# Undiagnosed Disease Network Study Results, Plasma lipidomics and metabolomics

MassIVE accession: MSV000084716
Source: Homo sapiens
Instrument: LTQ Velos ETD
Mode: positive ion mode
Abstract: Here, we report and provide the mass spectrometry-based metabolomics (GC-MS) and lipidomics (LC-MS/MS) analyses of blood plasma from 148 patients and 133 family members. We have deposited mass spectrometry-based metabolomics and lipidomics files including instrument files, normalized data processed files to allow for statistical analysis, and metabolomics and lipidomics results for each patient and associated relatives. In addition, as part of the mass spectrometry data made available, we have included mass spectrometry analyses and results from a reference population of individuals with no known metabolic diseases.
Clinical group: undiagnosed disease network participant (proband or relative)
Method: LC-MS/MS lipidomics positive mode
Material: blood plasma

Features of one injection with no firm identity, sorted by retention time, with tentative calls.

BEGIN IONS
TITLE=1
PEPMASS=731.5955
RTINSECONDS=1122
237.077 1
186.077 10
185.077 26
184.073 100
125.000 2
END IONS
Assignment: A weak lead: SM 36:2;O2, C41H81N2O6P, [M+H]+. What was isolated is the M+2 isotope of that ion. (p = 0.56)

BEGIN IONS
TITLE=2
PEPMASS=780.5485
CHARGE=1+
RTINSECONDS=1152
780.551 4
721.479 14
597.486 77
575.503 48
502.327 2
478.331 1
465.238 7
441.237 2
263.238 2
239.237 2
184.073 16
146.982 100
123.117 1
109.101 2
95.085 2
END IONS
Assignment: Ion C42H80NNaO8P+, likely [M+Na]+ of C42H80NO8P; structure open. (p = 0.83).
Fragment ions: 146.982: C2H5NaO4P+; 465.238: C23H39NaO6P+; 575.503: C37H67O4+; 721.479: C39H71NaO8P+; 780.551: precursor

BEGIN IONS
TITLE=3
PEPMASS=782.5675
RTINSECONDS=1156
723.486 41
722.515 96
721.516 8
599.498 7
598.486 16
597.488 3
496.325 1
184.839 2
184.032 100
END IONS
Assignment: The ion is C44H81NO8P+. This scan alone may not settle the call.

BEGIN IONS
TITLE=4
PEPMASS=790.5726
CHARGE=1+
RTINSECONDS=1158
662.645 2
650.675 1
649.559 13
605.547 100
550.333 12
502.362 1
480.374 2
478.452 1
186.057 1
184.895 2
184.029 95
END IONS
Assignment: Ion formula probably C46H81NO7P+. This scan alone may not settle the call.

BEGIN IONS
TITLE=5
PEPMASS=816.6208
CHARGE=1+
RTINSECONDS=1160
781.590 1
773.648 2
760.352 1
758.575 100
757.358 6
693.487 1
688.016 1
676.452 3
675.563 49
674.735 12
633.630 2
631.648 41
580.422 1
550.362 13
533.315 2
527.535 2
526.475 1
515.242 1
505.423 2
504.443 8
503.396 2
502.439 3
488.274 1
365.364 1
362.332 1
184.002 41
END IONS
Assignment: Ion formula probably C44H87N3O8P+. Another ion of the same compound would help confirm this.

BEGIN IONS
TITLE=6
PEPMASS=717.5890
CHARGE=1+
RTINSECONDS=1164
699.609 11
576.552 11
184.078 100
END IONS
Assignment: Ion formula probably C40H82N2O6P+. This scan alone may not settle the call.

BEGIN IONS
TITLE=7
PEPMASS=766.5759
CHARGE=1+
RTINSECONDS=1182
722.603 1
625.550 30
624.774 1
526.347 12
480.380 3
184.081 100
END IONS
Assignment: Ion formula probably C44H81NO7P+. This scan alone may not settle the call.

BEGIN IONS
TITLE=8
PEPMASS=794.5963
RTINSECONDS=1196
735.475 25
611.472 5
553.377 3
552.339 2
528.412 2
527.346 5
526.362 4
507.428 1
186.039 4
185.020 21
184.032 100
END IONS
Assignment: Ion formula probably C46H83NO7P+. What was isolated is the M+2 isotope of that ion. (p = 0.52)

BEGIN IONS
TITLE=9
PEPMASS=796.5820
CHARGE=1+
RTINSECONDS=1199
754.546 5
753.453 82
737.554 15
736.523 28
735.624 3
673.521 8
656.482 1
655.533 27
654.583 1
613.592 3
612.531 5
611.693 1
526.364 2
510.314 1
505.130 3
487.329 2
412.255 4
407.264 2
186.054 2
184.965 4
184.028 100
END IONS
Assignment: Ion formula probably C45H83NO8P+. This scan alone may not settle the call.

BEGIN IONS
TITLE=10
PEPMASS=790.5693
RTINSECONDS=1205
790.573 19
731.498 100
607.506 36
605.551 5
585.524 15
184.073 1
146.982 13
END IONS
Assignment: Ion C44H82NNaO7P+, likely [M+Na]+ of C44H82NO7P; structure open. Likely class: Glycerophospholipids. (p = 0.77).
Fragment ions: 146.982: C2H5NaO4P+; 605.551: C39H73O4+; 731.498: C41H73NaO7P+; 790.573: precursor

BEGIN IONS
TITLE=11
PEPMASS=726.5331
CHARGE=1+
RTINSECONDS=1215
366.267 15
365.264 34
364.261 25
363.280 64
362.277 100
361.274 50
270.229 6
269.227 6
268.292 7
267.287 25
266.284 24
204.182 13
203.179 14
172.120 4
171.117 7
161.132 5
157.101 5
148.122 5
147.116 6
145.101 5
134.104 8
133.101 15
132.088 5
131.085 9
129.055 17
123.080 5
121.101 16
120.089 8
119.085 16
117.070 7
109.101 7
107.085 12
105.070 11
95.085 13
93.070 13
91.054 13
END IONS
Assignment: Ion formula probably C41H75NO7P+. What was isolated is the M+2 isotope of that ion. (p = 0.56)

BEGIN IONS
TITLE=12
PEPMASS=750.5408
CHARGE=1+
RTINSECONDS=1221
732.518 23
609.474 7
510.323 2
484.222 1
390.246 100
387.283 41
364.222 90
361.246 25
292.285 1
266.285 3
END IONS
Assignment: Ion formula probably C43H77NO7P+. This scan alone may not settle the call.

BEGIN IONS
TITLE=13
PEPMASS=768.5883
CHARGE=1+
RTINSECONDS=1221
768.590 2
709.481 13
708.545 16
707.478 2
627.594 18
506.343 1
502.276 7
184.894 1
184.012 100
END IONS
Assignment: Probably PC O-36:4, C44H82NO7P, as [M+H]+. (p = 0.72).
Fragment ions: 708.545: C42H77O6P+•; 768.590: precursor

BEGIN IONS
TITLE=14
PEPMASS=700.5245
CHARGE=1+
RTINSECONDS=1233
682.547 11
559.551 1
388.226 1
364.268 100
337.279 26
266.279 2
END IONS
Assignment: The ion is C39H75NO7P+. This scan alone may not settle the call.

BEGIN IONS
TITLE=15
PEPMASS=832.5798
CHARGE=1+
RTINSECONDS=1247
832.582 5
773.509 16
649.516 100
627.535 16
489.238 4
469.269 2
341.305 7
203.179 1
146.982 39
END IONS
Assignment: A weak lead: PC 38:4, C46H84NO8P, [M+Na]+. (p = 0.50).
Fragment ions: 146.982: C2H5NaO4P+; 341.305: C21H41O3+; 489.238: C25H39NaO6P+; 627.535: C41H71O4+; 773.509: C43H75NaO8P+; 832.582: precursor

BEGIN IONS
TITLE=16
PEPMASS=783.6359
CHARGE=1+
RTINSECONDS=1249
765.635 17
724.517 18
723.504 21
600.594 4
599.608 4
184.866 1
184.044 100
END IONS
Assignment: Probably SM 40:3;O2, C45H87N2O6P, as [M+H]+. This scan alone may not settle the call. (p = 0.80).
Fragment ions: 599.608: C37H79N2O3+
